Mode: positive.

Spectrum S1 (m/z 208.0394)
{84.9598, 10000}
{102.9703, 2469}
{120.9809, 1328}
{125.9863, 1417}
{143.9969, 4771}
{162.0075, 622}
Reads as calcium adduct ion (CaC7H10N3O2+). (p = 0.80). RT 422 s.

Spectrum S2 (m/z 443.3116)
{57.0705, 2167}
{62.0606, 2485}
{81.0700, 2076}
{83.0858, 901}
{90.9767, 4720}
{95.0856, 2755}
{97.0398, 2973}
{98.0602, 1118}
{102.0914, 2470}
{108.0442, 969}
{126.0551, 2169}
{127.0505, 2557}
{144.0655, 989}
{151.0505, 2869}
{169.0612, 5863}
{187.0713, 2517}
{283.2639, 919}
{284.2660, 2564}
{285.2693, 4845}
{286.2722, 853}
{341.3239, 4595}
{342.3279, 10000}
Small ions: 169.0612 C7H9N2O3+, 144.0655 C6H10NO3+, 127.0505 C5H7N2O2+, 126.0551 C6H8NO2+, 108.0442 C6H6NO+, 102.0914 C5H12NO+, 98.0602 C5H8NO+, 97.0398 C4H5N2O+, 95.0856 C7H11+, 83.0858 C6H11+, 81.0700 C6H9+, 62.0606 C2H8NO+. RT 425 s.

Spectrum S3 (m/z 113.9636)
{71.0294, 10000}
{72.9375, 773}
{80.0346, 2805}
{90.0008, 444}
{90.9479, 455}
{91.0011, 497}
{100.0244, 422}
Reads as iron adduct ion (FeC2H4NO+). A better scan would help confirm this. (p = 0.95). RT 414 s.

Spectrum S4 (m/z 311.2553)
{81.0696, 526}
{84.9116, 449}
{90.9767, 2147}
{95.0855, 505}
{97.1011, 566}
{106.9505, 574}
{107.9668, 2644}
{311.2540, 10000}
Small ions: 97.1011 C7H13+, 95.0855 C7H11+, 81.0696 C6H9+. RT 428 s.

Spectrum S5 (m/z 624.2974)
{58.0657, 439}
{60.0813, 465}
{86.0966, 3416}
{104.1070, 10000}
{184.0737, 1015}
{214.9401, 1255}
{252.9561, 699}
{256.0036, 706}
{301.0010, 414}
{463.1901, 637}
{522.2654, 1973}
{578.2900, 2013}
Small ions: 104.1070 C5H14NO+, 86.0966 C5H12N+. RT 415 s.

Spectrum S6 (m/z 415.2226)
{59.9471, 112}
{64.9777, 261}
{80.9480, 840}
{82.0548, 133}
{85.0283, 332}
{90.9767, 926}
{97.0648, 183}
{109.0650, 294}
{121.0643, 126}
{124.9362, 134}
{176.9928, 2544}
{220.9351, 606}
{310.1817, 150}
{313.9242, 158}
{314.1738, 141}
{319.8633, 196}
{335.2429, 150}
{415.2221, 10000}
[M+Na]+ of C19H37O6P; a weak lead is CPA(16:0/0:0), CCCCCCCCCCCCCCCC(=O)OCC1COP(=O)(O)O1 or something close to it. (p = 0.67). RT 428 s.
Structure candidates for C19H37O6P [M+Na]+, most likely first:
- CPA(16:0/0:0), CCCCCCCCCCCCCCCC(=O)OCC1COP(=O)(O)O1: 0.67
- something else: 0.33
Peak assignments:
- 415.2221 = C19H37NaO6P+ precursor
- 176.9928 = C3H7NaO5P+
- 121.0643 = C8H9O+
- 109.0650 = C7H9O+
- 97.0648 = C6H9O+
- 85.0283 = C4H5O2+

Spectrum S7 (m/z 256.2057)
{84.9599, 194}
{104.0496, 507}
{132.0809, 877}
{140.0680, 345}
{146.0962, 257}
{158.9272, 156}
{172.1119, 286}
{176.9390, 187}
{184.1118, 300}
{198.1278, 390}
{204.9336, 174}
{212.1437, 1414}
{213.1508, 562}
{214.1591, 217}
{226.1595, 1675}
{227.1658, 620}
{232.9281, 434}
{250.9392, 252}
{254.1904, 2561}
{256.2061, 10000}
Ion formula probably C18H26N+. (p = 0.89). RT 426 s.
Peak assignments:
- 256.2061 = C18H26N+ precursor
- 226.1595 = C16H20N+ loss of C2H6
- 214.1591 = C15H20N+ loss of C3H6
- 213.1508 = C15H19N+•
- 212.1437 = C15H18N+ loss of C3H8
- 198.1278 = C14H16N+ loss of C4H10
- 184.1118 = C13H14N+ loss of C5H12
- 172.1119 = C12H14N+ loss of C6H12
- 146.0962 = C10H12N+
- 132.0809 = C9H10N+
- 104.0496 = C7H6N+

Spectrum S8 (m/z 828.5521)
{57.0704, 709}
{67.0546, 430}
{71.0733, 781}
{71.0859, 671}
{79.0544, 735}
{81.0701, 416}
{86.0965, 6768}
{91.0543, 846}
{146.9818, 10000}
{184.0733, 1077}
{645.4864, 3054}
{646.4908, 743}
Likely formula C46H80NO8P ([M+Na]+, ion C46H80NNaO8P+). Class: Glycerophospholipids. (p = 0.82). RT 420 s.
Peak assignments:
- 146.9818 = C2H5NaO4P+
- 91.0543 = C7H7+
- 86.0965 = C5H12N+
- 81.0701 = C6H9+
- 79.0544 = C6H7+
- 71.0859 = C5H11+
- 67.0546 = C5H7+
- 57.0704 = C4H9+

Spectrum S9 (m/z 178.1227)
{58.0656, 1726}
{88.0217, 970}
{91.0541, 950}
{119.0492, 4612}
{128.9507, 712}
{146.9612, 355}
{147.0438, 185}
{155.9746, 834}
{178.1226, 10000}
Likely formula C11H16NO ([M]+, ion C11H16NO+). A better scan would help confirm this. (p = 0.82). RT 421 s.
Structure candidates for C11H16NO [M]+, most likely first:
- (2-formylphenyl)methyl-trimethylazanium, C[N+](C)(C)Cc1ccccc1C=O: 0.31
- trimethyl(phenacyl)azanium, C[N+](C)(C)CC(=O)c1ccccc1: 0.12
- (3-formylphenyl)methyl-trimethylazanium, C[N+](C)(C)Cc1cccc(C=O)c1: 0.11
- (4-formylphenyl)methyl-trimethylazanium, C[N+](C)(C)Cc1ccc(C=O)cc1: 0.09
- something else: 0.37
Peak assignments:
- 178.1226 = C11H16NO+ precursor
- 119.0492 = C8H7O+ loss of C3H9N
- 91.0541 = C7H7+ loss of C4H9NO
- 58.0656 = C3H8N+

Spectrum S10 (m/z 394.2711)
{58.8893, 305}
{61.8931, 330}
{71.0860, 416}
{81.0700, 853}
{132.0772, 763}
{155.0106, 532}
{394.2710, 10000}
Ion formula probably C19H41NO5P+. A better scan would help confirm this. (p = 0.75). RT 420 s.
Peak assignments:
- 394.2710 = C19H41NO5P+ precursor
- 155.0106 = C3H8O5P+
- 81.0700 = C6H9+
- 71.0860 = C5H11+

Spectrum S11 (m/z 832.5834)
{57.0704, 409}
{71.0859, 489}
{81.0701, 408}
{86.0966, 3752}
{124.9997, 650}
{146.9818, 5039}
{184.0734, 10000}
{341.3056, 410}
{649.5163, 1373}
Ion formula probably C46H84NNaO8P+. Class: Glycerophospholipids. (p = 0.81). RT 421 s.
Peak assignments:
- 341.3056 = C21H41O3+
- 146.9818 = C2H5NaO4P+
- 86.0966 = C5H12N+
- 81.0701 = C6H9+
- 71.0859 = C5H11+
- 57.0704 = C4H9+

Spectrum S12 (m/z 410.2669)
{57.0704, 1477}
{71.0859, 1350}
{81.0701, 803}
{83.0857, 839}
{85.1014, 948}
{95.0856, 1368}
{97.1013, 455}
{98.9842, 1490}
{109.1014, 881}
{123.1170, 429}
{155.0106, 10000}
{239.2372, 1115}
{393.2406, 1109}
[M+NH4]+ of C19H37O6P; probably CPA(16:0/0:0), CCCCCCCCCCCCCCCC(=O)OCC1COP(=O)(O)O1 or a near isomer. Class: Glycerophospholipids. (p = 0.70). RT 428 s.
Structure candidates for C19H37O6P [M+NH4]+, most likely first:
- CPA(16:0/0:0), CCCCCCCCCCCCCCCC(=O)OCC1COP(=O)(O)O1: 0.70
- something else: 0.30
Peak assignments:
- 393.2406 = C19H38O6P+ loss of NH3
- 239.2372 = C16H31O+
- 155.0106 = C3H8O5P+
- 123.1170 = C9H15+
- 109.1014 = C8H13+
- 98.9842 = H4O4P+
- 97.1013 = C7H13+
- 95.0856 = C7H11+
- 85.1014 = C6H13+
- 83.0857 = C6H11+
- 81.0701 = C6H9+
- 71.0859 = C5H11+
- 57.0704 = C4H9+

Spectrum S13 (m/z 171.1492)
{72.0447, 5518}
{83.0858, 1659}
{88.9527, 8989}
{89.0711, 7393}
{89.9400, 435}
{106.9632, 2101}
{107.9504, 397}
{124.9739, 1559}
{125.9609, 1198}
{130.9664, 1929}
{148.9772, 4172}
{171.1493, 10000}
Likely formula C9H18N2O ([M+H]+, ion C9H19N2O+). RT 419 s.

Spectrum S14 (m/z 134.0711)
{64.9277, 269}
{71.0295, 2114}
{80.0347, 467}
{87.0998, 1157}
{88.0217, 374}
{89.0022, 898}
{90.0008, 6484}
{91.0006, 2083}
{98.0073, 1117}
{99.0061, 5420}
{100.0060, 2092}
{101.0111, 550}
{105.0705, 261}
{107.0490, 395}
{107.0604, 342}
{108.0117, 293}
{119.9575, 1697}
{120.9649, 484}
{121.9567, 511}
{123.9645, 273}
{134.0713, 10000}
Ion formula C7H8N3+; adduct and structure open. A better scan would help confirm this. Some main peaks are unassigned, so the spectrum may be mixed. RT 425 s.

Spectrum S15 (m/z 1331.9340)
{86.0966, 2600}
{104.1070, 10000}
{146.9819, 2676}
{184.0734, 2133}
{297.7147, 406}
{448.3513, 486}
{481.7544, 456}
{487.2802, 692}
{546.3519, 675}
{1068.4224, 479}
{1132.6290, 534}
Small ions: 104.1070 C5H14NO+, 86.0966 C5H12N+. RT 417 s.

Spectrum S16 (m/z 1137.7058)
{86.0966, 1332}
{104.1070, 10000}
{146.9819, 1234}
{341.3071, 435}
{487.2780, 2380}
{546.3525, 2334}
Small ions: 104.1070 C5H14NO+, 86.0966 C5H12N+. RT 416 s.

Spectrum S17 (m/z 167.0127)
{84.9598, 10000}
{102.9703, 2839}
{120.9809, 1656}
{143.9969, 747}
Likely inorganic or metal-containing ion. (p = 0.80). RT 414 s.

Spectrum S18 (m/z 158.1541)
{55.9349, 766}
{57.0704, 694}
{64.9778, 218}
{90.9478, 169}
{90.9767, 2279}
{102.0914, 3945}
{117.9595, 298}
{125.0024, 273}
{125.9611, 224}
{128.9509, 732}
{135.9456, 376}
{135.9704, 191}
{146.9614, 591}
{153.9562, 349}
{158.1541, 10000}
Likely formula C9H19NO ([M+H]+, ion C9H20NO+). (p = 0.88). RT 430 s.
Structure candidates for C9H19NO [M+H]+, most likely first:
- 3-methyl-N-(2-methylpropyl)butanamide, CC(C)CNC(=O)CC(C)C: 0.06
- N-(2-methylpropyl)pentanamide, CCCCC(=O)NCC(C)C: 0.06
- N,N-dibutylformamide, CCCCN(C=O)CCCC: 0.05
- something else: 0.83
Peak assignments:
- 158.1541 = C9H20NO+ precursor
- 102.0914 = C5H12NO+ loss of C4H8
- 57.0704 = C4H9+

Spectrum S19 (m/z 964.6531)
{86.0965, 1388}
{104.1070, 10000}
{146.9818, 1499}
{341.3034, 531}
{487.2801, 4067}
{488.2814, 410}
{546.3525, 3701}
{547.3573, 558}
Small ions: 104.1070 C5H14NO+, 86.0965 C5H12N+. RT 417 s.

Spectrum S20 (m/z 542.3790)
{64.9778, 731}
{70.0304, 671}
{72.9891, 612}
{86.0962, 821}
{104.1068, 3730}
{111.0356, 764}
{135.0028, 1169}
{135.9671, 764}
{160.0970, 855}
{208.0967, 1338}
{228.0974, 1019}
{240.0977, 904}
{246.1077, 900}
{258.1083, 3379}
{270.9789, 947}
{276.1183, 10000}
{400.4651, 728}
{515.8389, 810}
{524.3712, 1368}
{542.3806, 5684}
Likely formula C28H51N3O7 ([M+H]+, ion C28H52N3O7+). Class: Carboxylic acids and derivatives. A better scan would help confirm this. (p = 0.76). RT 425 s.
Peak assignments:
- 542.3806 = C28H52N3O7+ precursor
- 524.3712 = C28H50N3O6+ loss of H2O
- 276.1183 = C10H18N3O6+
- 258.1083 = C10H16N3O5+
- 246.1077 = C9H16N3O5+
- 240.0977 = C10H14N3O4+
- 228.0974 = C9H14N3O4+
- 208.0967 = C11H14NO3+
- 160.0970 = C7H14NO3+
- 135.0028 = C2H3N2O5+
- 104.1068 = C5H14NO+
- 86.0962 = C5H12N+

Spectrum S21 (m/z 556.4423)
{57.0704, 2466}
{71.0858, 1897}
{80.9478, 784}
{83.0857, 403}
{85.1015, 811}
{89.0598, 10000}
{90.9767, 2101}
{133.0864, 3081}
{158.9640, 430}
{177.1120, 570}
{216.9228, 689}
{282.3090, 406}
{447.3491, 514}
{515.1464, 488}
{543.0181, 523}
[M+NH4]+ of C28H58O9; probably Octaethylene glycol monododecyl ether, CCCCCCCCCCCCOCCOCCOCCOCCOCCOCCOCCOCCO or a near isomer. Class: Organooxygen compounds. (p = 0.72). RT 427 s.
Structure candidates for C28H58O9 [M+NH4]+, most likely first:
- Octaethylene glycol monododecyl ether, CCCCCCCCCCCCOCCOCCOCCOCCOCCOCCOCCOCCO: 0.72
- something else: 0.28
Peak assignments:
- 177.1120 = C8H17O4+
- 133.0864 = C6H13O3+
- 89.0598 = C4H9O2+
- 85.1015 = C6H13+
- 83.0857 = C6H11+
- 71.0858 = C5H11+
- 57.0704 = C4H9+

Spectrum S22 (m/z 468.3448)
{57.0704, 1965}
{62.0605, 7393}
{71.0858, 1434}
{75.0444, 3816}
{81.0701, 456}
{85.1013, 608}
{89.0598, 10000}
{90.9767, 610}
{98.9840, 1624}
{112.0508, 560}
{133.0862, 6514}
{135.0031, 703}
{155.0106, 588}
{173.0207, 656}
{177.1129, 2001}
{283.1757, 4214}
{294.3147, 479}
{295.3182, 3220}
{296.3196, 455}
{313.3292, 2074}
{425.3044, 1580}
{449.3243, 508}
Tentatively the lipid LPE O-18:0 (C23H50NO6P, [M+H]+). (p = 0.58). RT 422 s.
Peak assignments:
- 425.3044 = C21H46O6P+ loss of C2H5N
- 294.3147 = C20H40N+
- 173.0207 = C3H10O6P+
- 155.0106 = C3H8O5P+
- 98.9840 = H4O4P+
- 85.1013 = C6H13+
- 81.0701 = C6H9+
- 75.0444 = C3H7O2+
- 71.0858 = C5H11+
- 62.0605 = C2H8NO+
- 57.0704 = C4H9+
